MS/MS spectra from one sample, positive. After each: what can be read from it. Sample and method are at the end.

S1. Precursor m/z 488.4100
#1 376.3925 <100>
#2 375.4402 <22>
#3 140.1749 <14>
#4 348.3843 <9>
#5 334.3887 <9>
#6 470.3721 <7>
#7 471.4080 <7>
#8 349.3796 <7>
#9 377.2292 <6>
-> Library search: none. Formula candidates: C31H54NO3+, score 0.40. Retention time: 12.9 min.

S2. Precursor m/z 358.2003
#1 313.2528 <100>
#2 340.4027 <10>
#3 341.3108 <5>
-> Best ion formula, uncertain: C21H28NO4+. This scan alone may not settle the call. Much of the strong signal is not assigned to this ion. Retention time: 13.6 min.

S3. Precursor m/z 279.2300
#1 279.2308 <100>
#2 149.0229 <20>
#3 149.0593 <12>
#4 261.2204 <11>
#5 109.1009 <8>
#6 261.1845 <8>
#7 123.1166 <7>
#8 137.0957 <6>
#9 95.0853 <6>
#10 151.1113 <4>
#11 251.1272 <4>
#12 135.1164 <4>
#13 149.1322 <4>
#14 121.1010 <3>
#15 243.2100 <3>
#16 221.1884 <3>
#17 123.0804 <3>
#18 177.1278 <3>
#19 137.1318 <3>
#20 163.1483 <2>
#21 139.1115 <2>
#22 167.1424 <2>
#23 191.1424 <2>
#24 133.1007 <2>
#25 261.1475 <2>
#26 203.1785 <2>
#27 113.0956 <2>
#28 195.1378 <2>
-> Composition C18H31O2+; not identified further. Estimated probability 1.00. Retention time: 13.2 min.
Annotated peaks: 95.0853 C7H11+ (C11H20O2 lost); 109.1009 C8H13+ (C10H18O2 lost); 113.0956 C7H13O+ (C11H18O lost); 121.1010 C9H13+ (C9H18O2 lost); 123.0804 C8H11O+ (C10H20O lost); 123.1166 C9H15+ (C9H16O2 lost); 133.1007 C10H13+ (C8H18O2 lost); 135.1164 C10H15+ (C8H16O2 lost); 137.0957 C9H13O+ (C9H18O lost); 137.1318 C10H17+ (C8H14O2 lost); 139.1115 C9H15O+ (C9H16O lost); 149.1322 C11H17+ (C7H14O2 lost); 151.1113 C10H15O+ (C8H16O lost); 163.1483 C12H19+ (C6H12O2 lost); 167.1424 C11H19O+ (C7H12O lost); 177.1278 C12H17O+ (C6H14O lost); 191.1424 C13H19O+ (C5H12O lost); 195.1378 C12H19O2+ (C6H12 lost); 203.1785 C15H23+ (C3H8O2 lost); 221.1884 C15H25O+ (C3H6O lost); 243.2100 C18H27+ (2 H2O lost); 261.2204 C18H29O+ (H2O lost); 279.2308 C18H31O2+ precursor

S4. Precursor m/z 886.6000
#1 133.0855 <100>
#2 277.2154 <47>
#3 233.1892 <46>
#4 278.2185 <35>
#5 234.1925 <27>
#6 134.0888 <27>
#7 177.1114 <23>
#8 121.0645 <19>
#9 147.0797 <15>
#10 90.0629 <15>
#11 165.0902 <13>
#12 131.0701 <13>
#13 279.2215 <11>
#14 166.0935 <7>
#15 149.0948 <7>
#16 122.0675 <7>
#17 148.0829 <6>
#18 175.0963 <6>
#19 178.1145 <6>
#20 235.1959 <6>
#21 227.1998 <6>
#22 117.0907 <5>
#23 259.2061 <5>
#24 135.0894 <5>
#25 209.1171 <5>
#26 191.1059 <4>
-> Best ion formula, uncertain: C44H86NO16+. What was isolated is the M+2 isotope of that ion. Estimated probability 0.54. Retention time: 13.1 min.

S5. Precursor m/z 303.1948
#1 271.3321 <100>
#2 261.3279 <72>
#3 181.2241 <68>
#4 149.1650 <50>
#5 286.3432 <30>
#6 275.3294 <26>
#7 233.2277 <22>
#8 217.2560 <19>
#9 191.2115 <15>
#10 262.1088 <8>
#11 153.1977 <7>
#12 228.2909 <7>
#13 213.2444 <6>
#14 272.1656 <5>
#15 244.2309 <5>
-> Composition C19H27O3+; not identified further. This scan alone may not settle the call. Much of the strong signal is not assigned to this ion. Retention time: 13.2 min.

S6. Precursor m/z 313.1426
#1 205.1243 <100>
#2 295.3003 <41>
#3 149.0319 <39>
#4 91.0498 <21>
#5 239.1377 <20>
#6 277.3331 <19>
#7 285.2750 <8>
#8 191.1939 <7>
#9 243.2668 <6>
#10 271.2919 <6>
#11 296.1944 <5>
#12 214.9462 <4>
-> Composition C19H21O4+; not identified further. This scan alone may not settle the call. Retention time: 13.5 min.

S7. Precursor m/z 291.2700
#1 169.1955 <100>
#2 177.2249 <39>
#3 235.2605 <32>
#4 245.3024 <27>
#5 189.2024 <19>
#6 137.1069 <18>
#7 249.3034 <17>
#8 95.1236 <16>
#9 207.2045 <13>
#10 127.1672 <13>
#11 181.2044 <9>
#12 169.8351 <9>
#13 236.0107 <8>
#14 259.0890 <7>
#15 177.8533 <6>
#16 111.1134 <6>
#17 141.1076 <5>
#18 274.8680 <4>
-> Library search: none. No confident formula. Small ions: 169.1955 C12H25+. Retention time: 13.4 min.

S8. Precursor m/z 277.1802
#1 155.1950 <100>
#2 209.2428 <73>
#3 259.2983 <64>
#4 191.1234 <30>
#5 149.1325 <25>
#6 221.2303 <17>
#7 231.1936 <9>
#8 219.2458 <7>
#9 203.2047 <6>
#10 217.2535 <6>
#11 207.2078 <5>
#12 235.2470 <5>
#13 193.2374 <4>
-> Composition C17H25O3+; not identified further. This scan alone may not settle the call. Much of the strong signal is not assigned to this ion. Retention time: 13.0 min.

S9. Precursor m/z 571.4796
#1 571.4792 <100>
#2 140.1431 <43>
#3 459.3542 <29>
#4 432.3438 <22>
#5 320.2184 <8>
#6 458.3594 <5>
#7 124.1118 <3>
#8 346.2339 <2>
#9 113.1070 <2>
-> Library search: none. No confident formula. Small ions: 140.1431 C9H18N+, 124.1118 C8H14N+. Retention time: 13.0 min.

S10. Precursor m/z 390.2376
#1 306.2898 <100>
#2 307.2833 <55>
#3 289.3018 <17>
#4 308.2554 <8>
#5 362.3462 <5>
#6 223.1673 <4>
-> Composition C21H32N3O4+; not identified further. This scan alone may not settle the call. Much of the strong signal is not assigned to this ion. Retention time: 13.3 min.

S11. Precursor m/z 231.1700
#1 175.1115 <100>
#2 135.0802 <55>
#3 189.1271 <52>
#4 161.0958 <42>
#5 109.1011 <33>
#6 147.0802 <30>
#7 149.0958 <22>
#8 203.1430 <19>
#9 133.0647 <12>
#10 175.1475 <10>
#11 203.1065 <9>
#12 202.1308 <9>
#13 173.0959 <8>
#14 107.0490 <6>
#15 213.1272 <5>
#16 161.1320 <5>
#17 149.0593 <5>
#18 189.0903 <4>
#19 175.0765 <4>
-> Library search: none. No confident formula. Small ions: 109.1011 C8H13+. Retention time: 12.9 min.

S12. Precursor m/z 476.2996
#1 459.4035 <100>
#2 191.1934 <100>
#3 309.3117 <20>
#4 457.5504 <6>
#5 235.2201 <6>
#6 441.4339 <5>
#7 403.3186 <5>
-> Composition C27H42NO6+; not identified further. This scan alone may not settle the call. Much of the strong signal is not assigned to this ion. Retention time: 13.2 min.

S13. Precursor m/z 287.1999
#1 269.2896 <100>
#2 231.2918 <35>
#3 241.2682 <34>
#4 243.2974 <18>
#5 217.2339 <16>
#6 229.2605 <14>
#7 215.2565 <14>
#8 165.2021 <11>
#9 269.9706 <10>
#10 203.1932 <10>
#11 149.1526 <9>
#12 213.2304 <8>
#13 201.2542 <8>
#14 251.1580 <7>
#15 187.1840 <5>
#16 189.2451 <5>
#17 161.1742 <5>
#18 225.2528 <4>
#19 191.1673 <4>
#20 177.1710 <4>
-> Composition C19H27O2+; not identified further. This scan alone may not settle the call. Much of the strong signal is not assigned to this ion. Retention time: 13.2 min.

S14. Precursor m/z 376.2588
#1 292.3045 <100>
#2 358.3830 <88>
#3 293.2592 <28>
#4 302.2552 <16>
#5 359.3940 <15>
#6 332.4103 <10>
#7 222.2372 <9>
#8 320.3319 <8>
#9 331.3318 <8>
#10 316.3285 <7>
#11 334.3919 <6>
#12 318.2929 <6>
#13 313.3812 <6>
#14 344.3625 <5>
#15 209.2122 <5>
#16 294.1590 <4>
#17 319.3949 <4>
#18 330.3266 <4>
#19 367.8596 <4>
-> Best ion formula, uncertain: C21H34N3O3+. This scan alone may not settle the call. Retention time: 13.2 min.

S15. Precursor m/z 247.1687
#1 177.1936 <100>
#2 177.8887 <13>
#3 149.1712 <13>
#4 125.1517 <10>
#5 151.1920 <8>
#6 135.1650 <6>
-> Composition C16H23O2+; not identified further. This scan alone may not settle the call. Much of the strong signal is not assigned to this ion. Retention time: 13.1 min.

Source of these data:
Species: Homo sapiens
Instrument: LTQ Orbitrap Velos
Material: primary human airway epithelial cells
Time: 0 h
Method: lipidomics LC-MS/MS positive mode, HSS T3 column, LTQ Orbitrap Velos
Treatment: mock infection
Data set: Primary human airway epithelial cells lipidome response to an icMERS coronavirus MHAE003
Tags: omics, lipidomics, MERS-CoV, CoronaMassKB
